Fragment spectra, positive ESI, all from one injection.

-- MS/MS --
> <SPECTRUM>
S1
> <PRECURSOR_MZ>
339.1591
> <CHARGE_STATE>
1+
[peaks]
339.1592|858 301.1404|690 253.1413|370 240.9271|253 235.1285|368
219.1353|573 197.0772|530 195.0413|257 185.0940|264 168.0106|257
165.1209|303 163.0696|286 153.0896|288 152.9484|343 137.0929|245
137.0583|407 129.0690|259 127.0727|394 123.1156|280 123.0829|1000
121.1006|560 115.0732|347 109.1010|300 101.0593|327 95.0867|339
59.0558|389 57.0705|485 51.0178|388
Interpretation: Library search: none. No confident formula. Fragments with one fitting formula: 129.0690 C10H9+, 121.1006 C9H13+, 109.1010 C8H13+, 57.0705 C4H9+. It comes off at 10.7 min.

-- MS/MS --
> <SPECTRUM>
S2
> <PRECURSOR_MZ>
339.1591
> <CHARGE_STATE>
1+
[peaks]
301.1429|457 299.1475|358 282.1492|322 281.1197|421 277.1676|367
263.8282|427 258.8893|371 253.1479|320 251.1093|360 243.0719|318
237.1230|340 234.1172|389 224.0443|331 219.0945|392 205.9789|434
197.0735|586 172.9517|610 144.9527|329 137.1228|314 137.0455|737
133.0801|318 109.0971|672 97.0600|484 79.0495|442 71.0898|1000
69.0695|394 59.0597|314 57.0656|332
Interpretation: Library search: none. No confident formula. Fragments with one fitting formula: 69.0695 C5H9+, 59.0597 C2H7N2+. It comes off at 10.8 min.

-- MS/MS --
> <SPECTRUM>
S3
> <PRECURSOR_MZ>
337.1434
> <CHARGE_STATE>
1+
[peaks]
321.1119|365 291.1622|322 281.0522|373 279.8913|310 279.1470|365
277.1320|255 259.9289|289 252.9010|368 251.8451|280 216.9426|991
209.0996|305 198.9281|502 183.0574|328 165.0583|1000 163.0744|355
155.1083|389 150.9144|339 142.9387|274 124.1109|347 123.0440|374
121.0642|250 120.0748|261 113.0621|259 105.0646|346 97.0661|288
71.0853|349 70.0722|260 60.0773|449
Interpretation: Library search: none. No confident formula. Fragments with one fitting formula: 124.1109 C8H14N+, 123.0440 C7H7O2+, 105.0646 C3H9N2O2+, 71.0853 C5H11+. It comes off at 10.9 min.

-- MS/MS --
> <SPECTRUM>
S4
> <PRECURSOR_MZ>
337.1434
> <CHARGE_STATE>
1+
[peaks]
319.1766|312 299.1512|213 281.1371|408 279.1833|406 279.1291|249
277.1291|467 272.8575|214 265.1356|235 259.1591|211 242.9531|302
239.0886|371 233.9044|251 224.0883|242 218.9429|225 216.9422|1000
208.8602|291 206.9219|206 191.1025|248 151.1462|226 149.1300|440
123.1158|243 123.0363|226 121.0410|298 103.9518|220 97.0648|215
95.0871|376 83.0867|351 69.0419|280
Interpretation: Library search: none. No confident formula. Fragments with one fitting formula: 123.1158 C9H15+, 97.0648 C6H9O+. It comes off at 11.0 min.

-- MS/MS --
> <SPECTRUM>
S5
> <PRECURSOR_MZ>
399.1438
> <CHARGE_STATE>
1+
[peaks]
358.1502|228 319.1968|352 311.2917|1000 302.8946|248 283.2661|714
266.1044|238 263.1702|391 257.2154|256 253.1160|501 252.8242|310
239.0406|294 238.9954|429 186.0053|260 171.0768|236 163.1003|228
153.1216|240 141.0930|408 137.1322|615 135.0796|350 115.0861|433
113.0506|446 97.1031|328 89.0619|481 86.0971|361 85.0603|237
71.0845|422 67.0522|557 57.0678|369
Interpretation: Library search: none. No confident formula. Fragments with one fitting formula: 137.1322 C10H17+, 115.0861 C5H11N2O+, 86.0971 C5H12N+, 71.0845 C5H11+. It comes off at 11.0 min.

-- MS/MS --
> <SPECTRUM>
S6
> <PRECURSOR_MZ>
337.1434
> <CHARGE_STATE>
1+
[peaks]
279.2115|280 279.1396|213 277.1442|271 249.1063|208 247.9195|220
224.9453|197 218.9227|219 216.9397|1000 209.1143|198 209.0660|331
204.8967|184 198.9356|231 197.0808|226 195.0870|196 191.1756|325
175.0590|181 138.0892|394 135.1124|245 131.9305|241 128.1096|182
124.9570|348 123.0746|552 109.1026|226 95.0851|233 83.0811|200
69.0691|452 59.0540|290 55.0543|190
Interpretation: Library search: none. No confident formula. Fragments with one fitting formula: 135.1124 C5H15N2O2+, 95.0851 C7H11+, 69.0691 C5H9+, 55.0543 C4H7+. It comes off at 11.0 min.

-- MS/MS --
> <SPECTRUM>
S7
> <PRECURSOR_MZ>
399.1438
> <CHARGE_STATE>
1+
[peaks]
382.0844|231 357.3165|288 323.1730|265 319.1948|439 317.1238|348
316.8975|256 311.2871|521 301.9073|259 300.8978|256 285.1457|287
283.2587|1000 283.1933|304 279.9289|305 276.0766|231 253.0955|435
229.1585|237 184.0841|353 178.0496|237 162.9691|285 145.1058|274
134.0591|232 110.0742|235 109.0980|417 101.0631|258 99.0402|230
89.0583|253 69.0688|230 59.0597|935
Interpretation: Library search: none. No confident formula. Fragments with one fitting formula: 69.0688 C5H9+, 59.0597 C2H7N2+. It comes off at 11.1 min.

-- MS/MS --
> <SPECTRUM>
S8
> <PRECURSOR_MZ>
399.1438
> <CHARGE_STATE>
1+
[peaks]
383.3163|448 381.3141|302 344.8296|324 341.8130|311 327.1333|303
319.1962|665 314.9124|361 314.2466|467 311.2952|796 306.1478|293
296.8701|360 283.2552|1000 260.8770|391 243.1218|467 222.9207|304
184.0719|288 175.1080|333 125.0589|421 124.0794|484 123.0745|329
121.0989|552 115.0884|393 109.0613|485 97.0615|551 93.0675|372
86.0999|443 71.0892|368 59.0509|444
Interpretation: Tentative composition C22H23O7+. This spectrum alone may not be enough to confirm it. Much of the strong signal is not assigned to this ion. It comes off at 11.2 min.

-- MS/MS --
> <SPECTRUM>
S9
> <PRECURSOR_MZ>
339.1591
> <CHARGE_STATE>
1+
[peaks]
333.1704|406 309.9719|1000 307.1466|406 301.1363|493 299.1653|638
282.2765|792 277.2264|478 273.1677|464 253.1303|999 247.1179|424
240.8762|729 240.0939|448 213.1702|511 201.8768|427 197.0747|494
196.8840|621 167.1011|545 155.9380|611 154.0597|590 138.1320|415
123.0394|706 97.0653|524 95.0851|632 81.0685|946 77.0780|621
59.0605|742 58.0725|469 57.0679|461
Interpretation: Tentative composition C21H23O4+. This scan alone may not settle the call. Much of the strong signal is not assigned to this ion. It comes off at 11.2 min.

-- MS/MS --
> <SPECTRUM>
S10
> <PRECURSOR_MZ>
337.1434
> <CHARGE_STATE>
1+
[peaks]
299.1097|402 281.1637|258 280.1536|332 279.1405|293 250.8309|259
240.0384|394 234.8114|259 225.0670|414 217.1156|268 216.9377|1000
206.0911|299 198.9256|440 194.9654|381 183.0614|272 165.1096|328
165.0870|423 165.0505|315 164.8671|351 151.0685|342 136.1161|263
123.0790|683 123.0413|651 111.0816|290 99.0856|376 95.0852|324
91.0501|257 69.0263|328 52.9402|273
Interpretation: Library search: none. No confident formula. Fragments with one fitting formula: 95.0852 C7H11+. It comes off at 11.2 min.

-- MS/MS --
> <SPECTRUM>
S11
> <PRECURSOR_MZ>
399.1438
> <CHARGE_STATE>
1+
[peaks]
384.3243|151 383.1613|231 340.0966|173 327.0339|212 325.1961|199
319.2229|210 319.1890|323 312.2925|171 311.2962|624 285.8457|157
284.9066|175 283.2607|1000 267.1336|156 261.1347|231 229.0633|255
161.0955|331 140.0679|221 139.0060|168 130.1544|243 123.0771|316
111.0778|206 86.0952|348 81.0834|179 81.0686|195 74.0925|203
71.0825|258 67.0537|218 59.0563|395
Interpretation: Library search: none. No confident formula. Fragments with one fitting formula: 67.0537 C5H7+. It comes off at 11.2 min.

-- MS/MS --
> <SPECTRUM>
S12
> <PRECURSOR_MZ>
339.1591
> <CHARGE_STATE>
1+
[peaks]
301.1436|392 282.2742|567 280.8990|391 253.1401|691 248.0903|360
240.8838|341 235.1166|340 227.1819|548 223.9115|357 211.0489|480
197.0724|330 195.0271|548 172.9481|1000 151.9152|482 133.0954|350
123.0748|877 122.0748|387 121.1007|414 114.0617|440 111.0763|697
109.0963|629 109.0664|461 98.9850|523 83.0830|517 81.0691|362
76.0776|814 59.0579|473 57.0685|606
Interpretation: Tentative composition C21H23O4+. This scan alone may not settle the call. Much of the strong signal is not assigned to this ion. It comes off at 11.3 min.

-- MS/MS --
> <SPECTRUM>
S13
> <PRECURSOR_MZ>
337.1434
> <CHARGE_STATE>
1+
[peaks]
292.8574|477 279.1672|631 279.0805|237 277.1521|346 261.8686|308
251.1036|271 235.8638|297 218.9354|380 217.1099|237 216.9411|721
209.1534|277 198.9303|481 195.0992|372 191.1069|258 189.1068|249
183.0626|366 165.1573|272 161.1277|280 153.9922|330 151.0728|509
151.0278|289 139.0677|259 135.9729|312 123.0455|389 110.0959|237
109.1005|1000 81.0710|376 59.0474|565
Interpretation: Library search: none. No confident formula. Fragments with one fitting formula: 110.0959 C7H12N+, 109.1005 C8H13+. It comes off at 11.3 min.

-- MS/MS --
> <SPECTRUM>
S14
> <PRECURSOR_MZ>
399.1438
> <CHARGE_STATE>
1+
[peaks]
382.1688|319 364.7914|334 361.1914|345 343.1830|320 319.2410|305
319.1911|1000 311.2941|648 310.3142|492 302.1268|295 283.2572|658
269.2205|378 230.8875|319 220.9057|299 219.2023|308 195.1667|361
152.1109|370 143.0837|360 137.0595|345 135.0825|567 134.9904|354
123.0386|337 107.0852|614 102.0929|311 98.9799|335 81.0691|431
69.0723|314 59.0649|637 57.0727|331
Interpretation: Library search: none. No confident formula. Fragments with one fitting formula: 107.0852 C8H11+, 81.0691 C6H9+. It comes off at 11.3 min.

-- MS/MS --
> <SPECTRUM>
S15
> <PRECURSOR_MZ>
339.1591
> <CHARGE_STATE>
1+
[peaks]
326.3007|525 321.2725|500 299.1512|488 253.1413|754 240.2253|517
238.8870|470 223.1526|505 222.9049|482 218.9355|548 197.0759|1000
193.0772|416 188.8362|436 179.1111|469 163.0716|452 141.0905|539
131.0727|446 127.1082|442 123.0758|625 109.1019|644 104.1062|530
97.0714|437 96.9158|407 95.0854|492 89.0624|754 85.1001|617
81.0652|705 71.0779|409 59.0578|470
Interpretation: Tentative composition C21H23O4+. This scan alone may not settle the call. Much of the strong signal is not assigned to this ion. It comes off at 11.3 min.

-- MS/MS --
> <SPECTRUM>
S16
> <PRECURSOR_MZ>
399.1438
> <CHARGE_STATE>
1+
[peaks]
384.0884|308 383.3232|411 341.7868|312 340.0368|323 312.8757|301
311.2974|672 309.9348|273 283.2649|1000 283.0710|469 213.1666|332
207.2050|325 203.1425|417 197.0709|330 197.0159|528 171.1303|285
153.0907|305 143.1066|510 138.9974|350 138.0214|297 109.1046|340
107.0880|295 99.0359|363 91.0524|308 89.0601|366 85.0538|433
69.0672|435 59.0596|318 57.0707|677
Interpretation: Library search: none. No confident formula. Fragments with one fitting formula: 143.1066 C8H15O2+, 89.0601 C4H9O2+, 59.0596 C2H7N2+, 57.0707 C4H9+. It comes off at 11.4 min.

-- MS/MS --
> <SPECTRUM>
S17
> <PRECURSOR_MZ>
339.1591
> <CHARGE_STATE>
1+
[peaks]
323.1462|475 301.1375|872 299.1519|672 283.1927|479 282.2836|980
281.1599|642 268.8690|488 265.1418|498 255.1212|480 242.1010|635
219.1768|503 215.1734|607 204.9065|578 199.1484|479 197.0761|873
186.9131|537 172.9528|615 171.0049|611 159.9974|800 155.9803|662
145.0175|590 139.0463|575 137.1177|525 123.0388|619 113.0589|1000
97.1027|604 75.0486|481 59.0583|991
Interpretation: Tentative composition C21H23O4+. Much of the strong signal is not assigned to this ion. It comes off at 11.4 min.

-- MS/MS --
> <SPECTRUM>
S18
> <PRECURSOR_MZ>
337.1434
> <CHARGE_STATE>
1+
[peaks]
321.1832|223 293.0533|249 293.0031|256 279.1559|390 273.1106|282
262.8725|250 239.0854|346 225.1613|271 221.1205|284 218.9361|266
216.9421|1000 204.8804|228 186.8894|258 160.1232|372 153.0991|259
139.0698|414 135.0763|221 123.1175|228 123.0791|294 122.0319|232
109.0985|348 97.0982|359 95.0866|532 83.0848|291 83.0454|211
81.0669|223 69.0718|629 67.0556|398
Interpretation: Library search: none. No confident formula. Fragments with one fitting formula: 123.1175 C9H15+, 83.0848 C6H11+. It comes off at 11.4 min.

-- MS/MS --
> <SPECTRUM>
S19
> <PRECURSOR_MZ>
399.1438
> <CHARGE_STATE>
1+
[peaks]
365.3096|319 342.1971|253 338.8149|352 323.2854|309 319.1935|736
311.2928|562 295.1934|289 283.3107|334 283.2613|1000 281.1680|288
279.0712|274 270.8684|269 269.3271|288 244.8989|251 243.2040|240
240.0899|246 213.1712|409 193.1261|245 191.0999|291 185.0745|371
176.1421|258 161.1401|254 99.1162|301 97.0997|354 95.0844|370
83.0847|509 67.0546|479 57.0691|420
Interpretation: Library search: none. No confident formula. Fragments with one fitting formula: 161.1401 C6H17N4O+, 99.1162 C7H15+, 83.0847 C6H11+, 67.0546 C5H7+, 57.0691 C4H9+. It comes off at 11.4 min.

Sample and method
Organism or sample type: Homo sapiens
Acquired on: 6520 Quadrupole Time-of-Flight LC/MS
Preparation in this study: Curcumin incubated with human liver microsomes in vitro; analysed by LC-QTOF MS on an Agilent 6520.
Study design: In vitro metabolism of curcumin by human liver microsomes, analysed by LC-MS to detect curcumin metabolites.
Material: human liver microsomes
Setting: in vitro incubation
Treatment: curcumin
Study: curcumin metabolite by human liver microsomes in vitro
Tags: curcumin, metabolite
